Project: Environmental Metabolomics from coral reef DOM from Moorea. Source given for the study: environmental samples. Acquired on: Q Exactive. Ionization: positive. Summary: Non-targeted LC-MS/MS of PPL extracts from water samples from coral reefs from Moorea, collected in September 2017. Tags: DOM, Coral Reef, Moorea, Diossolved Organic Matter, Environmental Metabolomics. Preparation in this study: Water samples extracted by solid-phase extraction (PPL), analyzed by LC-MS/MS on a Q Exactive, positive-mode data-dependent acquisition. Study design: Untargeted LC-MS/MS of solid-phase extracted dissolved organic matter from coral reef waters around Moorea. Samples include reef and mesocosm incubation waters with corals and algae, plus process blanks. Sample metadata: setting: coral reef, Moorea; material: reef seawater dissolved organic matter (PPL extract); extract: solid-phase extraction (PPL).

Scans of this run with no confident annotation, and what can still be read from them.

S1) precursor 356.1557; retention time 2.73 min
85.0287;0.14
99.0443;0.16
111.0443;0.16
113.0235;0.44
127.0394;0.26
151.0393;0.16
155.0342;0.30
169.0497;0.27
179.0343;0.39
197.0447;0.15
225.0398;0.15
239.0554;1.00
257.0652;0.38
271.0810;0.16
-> Likely calcium adduct ion: CaC13H32O6S+. Confidence 0.72.

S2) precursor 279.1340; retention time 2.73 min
149.0238;0.08 C8H5O3+ loss of C6H14N2O
163.0870;0.08 C9H11N2O+ loss of C5H8O3
202.1232;0.10 C13H16NO+ loss of CH3NO3
216.1025;0.05 C13H14NO2+ loss of CH5NO2
219.1147;0.05
230.1175;0.04
233.1307;0.05
244.0978;0.03 C14H14NO3+ loss of H2O + NH3
247.1087;0.08 C13H15N2O3+ loss of CH4O
247.1447;0.04
261.1243;0.18 C14H17N2O3+ loss of H2O
262.1084;0.07 C14H16NO4+ loss of NH3
262.1443;0.18
279.1353;1.00 precursor
-> Ion formula probably C14H19N2O4+. A better scan would help confirm this. Confidence 0.82.

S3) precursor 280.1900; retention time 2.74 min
86.0966;0.01 C5H12N+ loss of C11H14O3
127.0392;0.02 C6H7O3+ loss of C10H19N
141.0913;0.01 C8H13O2+ loss of C8H13NO
164.1439;0.04 C11H18N+ loss of C5H8O3
181.0975;0.01
220.1340;0.02 C13H18NO2+ loss of C3H8O
222.1130;0.03 C12H16NO3+ loss of C4H10
227.1284;0.01
234.1496;0.01 C14H20NO2+ loss of C2H6O
262.1064;0.04
262.1460;0.02
262.1807;0.02 C16H24NO2+ loss of H2O
263.1433;0.02
280.1910;1.00 precursor
-> Ion formula probably C16H26NO3+. Confidence 0.72.

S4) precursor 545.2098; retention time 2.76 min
84.0447;0.56 C4H6NO+
122.0601;0.23 C7H8NO+
130.0501;0.28 C5H8NO3+
144.0658;1.00 C6H10NO3+
150.0553;0.45 C8H8NO2+
168.0659;0.38 C8H10NO3+
182.0815;0.70 C9H12NO3+
196.0607;0.21 C9H10NO4+
210.0765;0.30 C10H12NO4+
227.1032;0.30 C10H15N2O4+
241.0823;0.22 C10H13N2O5+
255.0978;0.32 C11H15N2O5+
273.1082;0.20 C11H17N2O6+
485.1886;0.22 C20H29N4O10+ loss of C2H4O2
-> Ion formula probably C22H33N4O12+. Confidence 0.89.

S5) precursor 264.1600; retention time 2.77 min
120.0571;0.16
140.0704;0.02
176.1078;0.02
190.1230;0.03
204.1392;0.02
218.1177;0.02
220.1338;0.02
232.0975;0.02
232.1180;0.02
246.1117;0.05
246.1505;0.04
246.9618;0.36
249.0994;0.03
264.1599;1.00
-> Composition C15H22NO3+; not identified further. A better scan would help confirm this.

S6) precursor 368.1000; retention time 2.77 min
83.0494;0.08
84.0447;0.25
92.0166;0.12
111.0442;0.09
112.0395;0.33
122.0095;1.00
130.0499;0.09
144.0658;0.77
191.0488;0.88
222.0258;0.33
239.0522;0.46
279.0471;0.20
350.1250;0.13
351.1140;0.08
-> Small ions: 144.0658 C6H10NO3+, 130.0499 C5H8NO3+, 112.0395 C5H6NO2+, 111.0442 C6H7O2+, 84.0447 C4H6NO+, 83.0494 C5H7O+. Commonly read as 84.0447 (glutamate or glutamine fragment), though other structures fit.

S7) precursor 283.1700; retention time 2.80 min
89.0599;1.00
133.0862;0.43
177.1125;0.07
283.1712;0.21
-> Small ions: 133.0862 C6H13O3+, 89.0599 C4H9O2+. Commonly read as 133.0862 (polyethylene glycol unit), 89.0599 (polyethylene glycol unit), though other structures fit.

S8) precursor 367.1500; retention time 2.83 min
144.0810;0.31 C10H10N+
156.0811;0.25 C11H10N+
184.0754;0.17 C12H10NO+ loss of C5H13NO6
188.0710;0.24 C11H10NO2+ loss of C6H13NO5
202.0869;0.25 C12H12NO2+ loss of C5H11NO5
229.0984;0.38 C13H13N2O2+ loss of C4H10O5
230.0815;0.63 C13H12NO3+ loss of C4H11NO4
247.1085;0.42 C13H15N2O3+ loss of C4H8O4
331.1259;0.17
332.1134;0.25 C17H18NO6+ loss of H2O + NH3
335.1235;0.16 C16H19N2O6+ loss of CH4O
349.1394;0.33 C17H21N2O6+ loss of H2O
350.1248;0.22 C17H20NO7+ loss of NH3
367.1505;1.00 precursor
-> Tentatively Tryptophan 2-C-mannoside, NC(Cc1c(C2OC(CO)C(O)C(O)C2O)[nH]c2ccccc12)C(=O)O (C17H22N2O7, [M+H]+). Confidence 0.57.
Candidates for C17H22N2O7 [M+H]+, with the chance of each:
- Tryptophan 2-C-mannoside, NC(Cc1c(C2OC(CO)C(O)C(O)C2O)[nH]c2ccccc12)C(=O)O: 0.57
- O=C(O)C1Cc2c([nH]c3ccccc23)C(C(O)C(O)C(O)C(O)CO)N1: 0.10
- 1-beta-D-Glucopyranosyl-L-tryptophan, NC(Cc1cn(C2OC(CO)C(O)C(O)C2O)c2ccccc12)C(=O)O: 0.06
- not listed: 0.27

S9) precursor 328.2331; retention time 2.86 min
89.0599;0.88 C4H9O2+
133.0861;0.68 C6H13O3+ loss of C8H21NO4
177.1125;0.25 C8H17O4+ loss of C6H17NO3
195.1231;0.06 C8H19O5+ loss of C6H15NO2
239.1494;0.05 C10H23O6+ loss of C4H11NO
283.1753;1.00 C12H27O7+ loss of C2H7N
-> Tentatively CCOCCOCCOCCOCCOCCOCCO (C14H30O7, [M+NH4]+). Likely class: Organooxygen compounds. Confidence 0.63.
Candidates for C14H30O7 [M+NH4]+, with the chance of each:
- CCOCCOCCOCCOCCOCCOCCO: 0.63
- not listed: 0.37

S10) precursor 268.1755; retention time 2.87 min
89.0598;0.11 C4H9O2+ loss of C7H17NO4
100.1122;0.82
101.0599;0.29 C5H9O2+ loss of C6H17NO4
117.0548;0.53 C5H9O3+ loss of C6H17NO3
127.0392;0.22 C6H7O3+ loss of C5H19NO3
133.0862;0.12 C6H13O3+ loss of C5H13NO3
209.1650;0.31
223.1184;0.47 C9H19O6+ loss of C2H7N
224.1655;0.13
227.1758;1.00
236.0918;0.11
250.1065;0.37
250.1808;0.14
251.1422;0.13
-> Ion formula probably C11H26NO6+. Confidence 0.67.

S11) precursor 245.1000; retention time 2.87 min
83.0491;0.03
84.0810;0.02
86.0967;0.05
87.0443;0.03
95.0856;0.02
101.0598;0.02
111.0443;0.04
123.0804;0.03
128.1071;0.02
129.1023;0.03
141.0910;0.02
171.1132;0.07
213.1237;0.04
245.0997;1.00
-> Small ions: 171.1132 C8H15N2O2+, 129.1023 C6H13N2O+, 123.0804 C8H11O+, 101.0598 C5H9O2+, 95.0856 C7H11+, 87.0443 C4H7O2+, 86.0967 C5H12N+, 84.0810 C5H10N+, 83.0491 C5H7O+. Commonly read as 86.0967 (leucine or isoleucine immonium), 84.0810 (lysine or pipecolate immonium), though other structures fit.

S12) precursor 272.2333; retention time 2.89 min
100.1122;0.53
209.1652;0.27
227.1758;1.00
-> Formula candidates: C14H30N3O2+ 0.82. Top candidate: [M+H]+ of C14H29N3O2. Under C14H30N3O2+: main product ions: 227.1758 C12H23N2O2+, 209.1652 C12H21N2O+, 100.1122 C6H14N+. Precursor loses C2H7N to 227.1758.

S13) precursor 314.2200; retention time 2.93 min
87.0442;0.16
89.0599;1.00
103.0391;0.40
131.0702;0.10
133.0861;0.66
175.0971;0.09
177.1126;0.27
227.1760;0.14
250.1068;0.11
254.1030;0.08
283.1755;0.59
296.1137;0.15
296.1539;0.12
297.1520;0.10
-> Small ions: 103.0391 C4H7O3+, 89.0599 C4H9O2+, 87.0442 C4H7O2+. Commonly read as 89.0599 (polyethylene glycol unit), though other structures fit.

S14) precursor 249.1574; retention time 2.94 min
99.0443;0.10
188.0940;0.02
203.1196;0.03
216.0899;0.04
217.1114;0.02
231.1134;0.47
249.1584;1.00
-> Composition C12H22N2NaO2+; not identified further. Another ion of the same compound would help confirm this.

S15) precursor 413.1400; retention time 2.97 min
120.0658;0.16 C4H10NO3+
136.0620;1.00 C5H6N5+
162.0414;0.83 C6H4N5O+
281.0994;0.69 C10H13N6O4+ loss of C5H8O4
378.1209;0.06
396.1300;0.06
-> [M+H]+ of C15H20N6O8; probably N6-Threonylcarbamoyladenosine, CC(O)C(NC(=O)Nc1ncnc2c1ncn2C1OC(CO)C(O)C1O)C(=O)O or a near isomer. Likely class: Purine nucleosides. Confidence 0.87.
Candidates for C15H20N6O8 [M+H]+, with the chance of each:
- N6-Threonylcarbamoyladenosine, CC(O)C(NC(=O)Nc1ncnc2c1ncn2C1OC(CO)C(O)C1O)C(=O)O: 0.46
- CC(O)C(NC(=O)Nc1ncnc2nc[nH]c12)C(=O)OC1OC(CO)C(O)C1O: 0.03
- not listed: 0.51
